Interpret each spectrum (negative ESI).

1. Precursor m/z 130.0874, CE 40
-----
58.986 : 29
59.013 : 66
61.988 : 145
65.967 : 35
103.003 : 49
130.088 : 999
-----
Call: The ion is C6H12NO2-. Eluted at 151 s.

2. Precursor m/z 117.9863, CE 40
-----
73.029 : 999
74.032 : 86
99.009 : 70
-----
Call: Tentative composition C3HO5-. The selected precursor is its M+1 isotope peak. The spectrum may be mixed. Eluted at 139 s.

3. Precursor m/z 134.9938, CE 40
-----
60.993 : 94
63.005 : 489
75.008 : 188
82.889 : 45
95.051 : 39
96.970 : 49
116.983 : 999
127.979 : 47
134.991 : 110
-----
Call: Tentative composition C3H3O6-. Confidence 0.51. Eluted at 148 s.
Peak formulas, by exact mass: 116.983 C3HO5- (loss of H2O) | 60.993 CHO3- (loss of C2H2O3)

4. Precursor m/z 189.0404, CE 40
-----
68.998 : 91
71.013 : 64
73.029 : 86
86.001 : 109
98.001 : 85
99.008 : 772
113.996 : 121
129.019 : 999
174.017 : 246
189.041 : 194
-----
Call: The ion is C7H9O6-. A better scan would help confirm this. Confidence 0.98. Eluted at 150 s.
Peak formulas, by exact mass: 189.041 C7H9O6- (precursor) | 174.017 C6H6O6-• | 129.019 C5H5O4- (loss of C2H4O2) | 113.996 C4H2O4-• | 99.008 C4H3O3- (loss of C3H6O3) | 73.029 C3H5O2- | 71.013 C3H3O2- | 68.998 C3HO2-

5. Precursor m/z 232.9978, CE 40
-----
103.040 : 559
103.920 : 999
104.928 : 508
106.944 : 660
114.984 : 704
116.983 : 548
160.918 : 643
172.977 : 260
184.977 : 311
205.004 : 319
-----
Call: Likely inorganic or metal-containing ion. Confidence 0.80. The spectrum may be mixed. Eluted at 141 s.

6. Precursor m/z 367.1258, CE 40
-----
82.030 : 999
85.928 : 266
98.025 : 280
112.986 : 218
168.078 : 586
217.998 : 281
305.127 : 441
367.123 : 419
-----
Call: No confident match or formula. Eluted at 130 s.

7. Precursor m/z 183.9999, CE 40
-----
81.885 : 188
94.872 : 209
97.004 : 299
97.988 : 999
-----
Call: Tentative composition C5H2N3O5-. Confidence 0.83. Eluted at 132 s.
Peak formulas, by exact mass: 97.988 C3NO3- (loss of C2H2N2O2) | 97.004 C3HN2O2- (loss of C2HNO3)

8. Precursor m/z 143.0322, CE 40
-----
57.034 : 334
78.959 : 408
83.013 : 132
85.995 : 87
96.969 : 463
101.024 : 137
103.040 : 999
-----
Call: Tentative composition C6H7O4-. Confidence 0.87. Eluted at 141 s.
Peak formulas, by exact mass: 101.024 C4H5O3- (loss of C2H2O) | 83.013 C4H3O2- (loss of C2H4O2) | 57.034 C3H5O- (loss of C3H2O3)

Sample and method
Source: Canis lupus familiaris
MS platform: Thermo Q Exactive Orbitrap
Material: serum
This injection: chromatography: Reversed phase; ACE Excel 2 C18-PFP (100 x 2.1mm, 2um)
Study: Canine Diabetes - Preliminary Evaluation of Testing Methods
